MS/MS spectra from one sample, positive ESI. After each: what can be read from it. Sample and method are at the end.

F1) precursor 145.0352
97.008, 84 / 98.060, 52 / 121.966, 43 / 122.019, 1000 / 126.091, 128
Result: Unknown. tR 0.6 min.

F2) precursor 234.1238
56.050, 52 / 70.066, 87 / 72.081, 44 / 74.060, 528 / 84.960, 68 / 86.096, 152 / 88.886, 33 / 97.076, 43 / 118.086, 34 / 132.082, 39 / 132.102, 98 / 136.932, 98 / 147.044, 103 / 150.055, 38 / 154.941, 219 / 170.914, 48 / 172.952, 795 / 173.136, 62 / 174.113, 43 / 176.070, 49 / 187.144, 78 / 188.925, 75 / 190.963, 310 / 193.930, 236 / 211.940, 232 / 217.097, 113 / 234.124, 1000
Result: Tentative composition C12H16N3O2+. tR 0.6 min.

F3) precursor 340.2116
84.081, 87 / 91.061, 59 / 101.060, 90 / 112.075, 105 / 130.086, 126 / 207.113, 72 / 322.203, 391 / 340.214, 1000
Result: Ion C18H30NO5+, likely [M+H]+ of C18H29NO5; structure open. tR 0.7 min.

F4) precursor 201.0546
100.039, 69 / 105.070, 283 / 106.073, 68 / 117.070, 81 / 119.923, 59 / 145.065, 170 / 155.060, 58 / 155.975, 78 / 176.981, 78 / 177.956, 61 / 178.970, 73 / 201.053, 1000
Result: Ion formula C12H9O3+; adduct and structure open. tR 2.2 min.

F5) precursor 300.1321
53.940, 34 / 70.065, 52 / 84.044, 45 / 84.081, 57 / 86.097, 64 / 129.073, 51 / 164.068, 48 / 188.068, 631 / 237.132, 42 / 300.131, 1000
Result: Fragments with one fitting formula: 86.097 C5H12N+, 84.081 C5H10N+, 84.044 C4H6NO+, 70.065 C4H8N+. tR 2.4 min.

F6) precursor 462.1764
70.065, 188 "C4H8N+" / 86.096, 52 "C5H12N+" / 116.071, 1000 "C5H10NO2+" / 123.044, 53 "C7H7O2+" / 131.050, 43 "C9H7O+" / 147.045, 52 "C9H7O2+" / 149.060, 143 "C9H9O2+" / 178.801, 35 / 280.063, 38 / 299.092, 89 "C17H15O5+ (C6H13NO4 lost)" / 378.278, 37
Result: Tentative composition C23H28NO9+. Confidence 0.58. tR 2.4 min.

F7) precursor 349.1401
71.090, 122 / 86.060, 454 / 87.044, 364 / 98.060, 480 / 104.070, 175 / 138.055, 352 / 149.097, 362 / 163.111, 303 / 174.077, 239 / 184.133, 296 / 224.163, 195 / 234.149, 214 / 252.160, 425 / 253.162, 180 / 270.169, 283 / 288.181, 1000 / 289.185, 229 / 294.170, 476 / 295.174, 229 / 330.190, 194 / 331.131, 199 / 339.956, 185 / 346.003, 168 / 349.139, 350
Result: Neutral losses: H2O to 331.131. Fragments with one fitting formula: 174.077 C8H8N5+, 138.055 C7H8NO2+, 98.060 C5H8NO+, 87.044 C4H7O2+, 86.060 C4H8NO+. tR 2.5 min.

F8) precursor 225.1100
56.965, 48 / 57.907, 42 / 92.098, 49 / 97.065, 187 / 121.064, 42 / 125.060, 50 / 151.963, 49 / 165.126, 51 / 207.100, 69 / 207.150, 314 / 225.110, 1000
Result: Neutral losses: H2O to 207.100. Fragments with one fitting formula: 97.065 C6H9O+. tR 2.5 min.

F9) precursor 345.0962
72.081, 49 / 84.081, 58 / 102.028, 60 / 107.049, 76 "C7H7O+" / 118.086, 87 / 123.044, 301 "C7H7O2+" / 130.086, 52 / 131.049, 63 "C9H7O+" / 147.043, 75 "C9H7O2+ (C9H10O5 lost)" / 149.060, 65 "C9H9O2+ (C9H8O5 lost)" / 174.076, 54 / 189.054, 124 "C11H9O3+ (C7H8O4 lost)" / 205.050, 184 "C11H9O4+ (C7H8O3 lost)" / 234.181, 52 / 235.075, 70 "C16H11O2+ (C2H6O5 lost)" / 239.072, 71 / 241.050, 88 "C14H9O4+ (C4H8O3 lost)" / 241.086, 149 "C15H13O3+ (C3H4O4 lost)" / 247.076, 80 "C17H11O2+ (CH6O5 lost)" / 253.086, 299 "C16H13O3+ (C2H4O4 lost)" / 263.070, 582 "C17H11O3+ (CH6O4 lost)" / 264.074, 70 / 281.081, 1000 "C17H13O4+ (CH2O2 + H2O lost)" / 282.084, 69 / 287.697, 56 / 291.064, 62 / 309.075, 398 "C18H13O5+ (2 H2O lost)" / 327.088, 98
Result: Tentative composition C18H17O7+. Confidence 0.57. tR 2.5 min.

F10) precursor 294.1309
72.081, 70 "C4H10N+" / 79.984, 25 / 84.081, 78 "C5H10N+" / 88.071, 29 / 113.021, 69 "C3H6NaO3+ (C10H15NO2 lost)" / 123.116, 33 "C9H15+ (C4H6NNaO5 lost)" / 124.076, 41 "C7H10NO+ (C6H11NaO4 lost)" / 129.102, 32 / 204.100, 748 "C10H15NNaO2+ (C3H6O3 lost)" / 222.109, 37 / 294.132, 1000 "precursor"
Result: Tentative composition C13H21NNaO5+. Confidence 0.51. tR 2.6 min.

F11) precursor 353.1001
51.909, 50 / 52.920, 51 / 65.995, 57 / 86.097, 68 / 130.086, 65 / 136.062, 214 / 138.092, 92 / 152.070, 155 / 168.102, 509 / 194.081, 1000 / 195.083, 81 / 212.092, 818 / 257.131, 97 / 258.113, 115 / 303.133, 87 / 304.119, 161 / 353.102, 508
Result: Fragments with one fitting formula: 168.102 C9H14NO2+, 138.092 C8H12NO+, 136.062 C5H6N5+, 130.086 C6H12NO2+, 86.097 C5H12N+. Often a marker: 136.062 (protonated adenine); isomers are possible. tR 2.8 min.

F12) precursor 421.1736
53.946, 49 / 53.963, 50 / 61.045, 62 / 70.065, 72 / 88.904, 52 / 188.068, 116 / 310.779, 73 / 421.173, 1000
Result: Tentative composition C22H26N2NaO5+. tR 3.1 min.

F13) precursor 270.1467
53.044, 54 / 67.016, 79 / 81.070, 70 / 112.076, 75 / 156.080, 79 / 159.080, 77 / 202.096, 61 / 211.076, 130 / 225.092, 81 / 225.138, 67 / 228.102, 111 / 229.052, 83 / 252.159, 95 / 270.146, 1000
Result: Ion formula C15H21NNaO2+; adduct and structure open. Another ion of the same compound would help confirm this. tR 3.3 min.

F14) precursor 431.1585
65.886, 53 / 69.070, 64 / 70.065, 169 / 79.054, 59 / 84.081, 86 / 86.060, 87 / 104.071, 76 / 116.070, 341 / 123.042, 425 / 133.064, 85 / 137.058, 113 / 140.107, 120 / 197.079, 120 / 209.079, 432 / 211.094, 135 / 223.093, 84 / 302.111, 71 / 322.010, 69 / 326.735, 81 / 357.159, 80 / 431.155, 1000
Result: Neutral losses: C2H2O3 to 357.159. Fragments with one fitting formula: 140.107 C8H14NO+, 133.064 C9H9O+, 116.070 C5H10NO2+, 104.071 C4H10NO2+, 86.060 C4H8NO+, 84.081 C5H10N+, 79.054 C6H7+, 70.065 C4H8N+, 69.070 C5H9+. Often a marker: 84.081 (lysine or pipecolate immonium), 70.065 (proline immonium); isomers are possible. tR 3.3 min.

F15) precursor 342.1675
70.066, 245 "C4H8N+" / 84.081, 327 "C5H10N+" / 86.060, 225 "C4H8NO+" / 93.070, 247 "C7H9+" / 95.049, 349 "C6H7O+" / 97.065, 350 "C6H9O+" / 97.101, 262 "C7H13+" / 107.049, 206 "C7H7O+" / 119.085, 452 "C9H11+" / 123.043, 301 "C7H7O2+" / 131.050, 289 "C9H7O+" / 138.091, 277 "C8H12NO+" / 149.060, 230 "C9H9O2+ (C9H16NNaO2 lost)" / 149.096, 278 "C10H13O+ (C8H12NNaO3 lost)" / 162.895, 231 / 249.047, 251 / 267.102, 317 / 270.147, 268 "C15H21NNaO2+ (C3H4O2 lost)" / 281.128, 416 / 296.100, 276 / 298.178, 749 "C17H25NNaO2+ (CO2 lost)" / 306.207, 317 / 323.183, 823 / 324.184, 362 / 324.220, 1000 / 325.074, 458 / 325.115, 762 / 342.165, 502 "precursor"
Result: Ion C18H25NNaO4+, likely [M+Na]+ of C18H25NO4; structure open. Another ion of the same compound would help confirm this. Confidence 0.72. tR 3.4 min.

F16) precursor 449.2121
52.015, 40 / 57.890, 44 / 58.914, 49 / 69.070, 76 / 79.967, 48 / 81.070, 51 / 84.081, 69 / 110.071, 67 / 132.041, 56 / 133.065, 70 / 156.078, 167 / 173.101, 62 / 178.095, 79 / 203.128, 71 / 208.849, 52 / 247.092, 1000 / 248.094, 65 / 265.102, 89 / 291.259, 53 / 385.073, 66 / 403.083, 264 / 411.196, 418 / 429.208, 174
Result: Fragments with one fitting formula: 110.071 C5H8N3+, 84.081 C5H10N+, 81.070 C6H9+, 69.070 C5H9+. tR 3.7 min.

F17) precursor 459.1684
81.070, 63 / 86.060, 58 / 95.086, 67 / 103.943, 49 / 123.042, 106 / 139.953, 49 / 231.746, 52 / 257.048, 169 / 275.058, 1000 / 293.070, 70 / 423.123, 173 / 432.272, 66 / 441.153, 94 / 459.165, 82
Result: Fragments with one fitting formula: 95.086 C7H11+, 86.060 C4H8NO+, 81.070 C6H9+. tR 3.7 min.

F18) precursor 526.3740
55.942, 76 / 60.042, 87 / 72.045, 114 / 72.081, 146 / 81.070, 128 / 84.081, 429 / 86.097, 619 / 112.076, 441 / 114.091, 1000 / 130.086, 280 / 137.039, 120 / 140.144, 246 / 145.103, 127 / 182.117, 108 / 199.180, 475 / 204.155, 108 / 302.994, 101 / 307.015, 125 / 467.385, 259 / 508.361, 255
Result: Fragments with one fitting formula: 140.144 C9H18N+, 130.086 C6H12NO2+, 114.091 C6H12NO+, 112.076 C6H10NO+, 86.097 C5H12N+, 84.081 C5H10N+, 81.070 C6H9+, 72.081 C4H10N+. Often a marker: 86.097 (leucine or isoleucine immonium), 84.081 (lysine or pipecolate immonium); isomers are possible. tR 4.3 min.

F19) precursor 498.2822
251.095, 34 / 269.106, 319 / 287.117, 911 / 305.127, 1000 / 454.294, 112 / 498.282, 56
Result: Ion formula C27H41NNaO6+; adduct and structure open. Another ion of the same compound would help confirm this. tR 4.5 min.

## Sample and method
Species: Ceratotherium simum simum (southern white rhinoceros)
Mass spectrometer: Q Exactive
Preparation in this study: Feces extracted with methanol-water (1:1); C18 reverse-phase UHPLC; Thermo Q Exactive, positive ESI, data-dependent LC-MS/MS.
Material: feces
Setting: zoo
Health: healthy
Extract: methanol-water (1:1)
Sex: female
Latitude and longitude as deposited: 32.88 N, 117.23 W
Method: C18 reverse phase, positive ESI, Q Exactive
Dataset: SD Zoo - Rhino fecal samples 2019
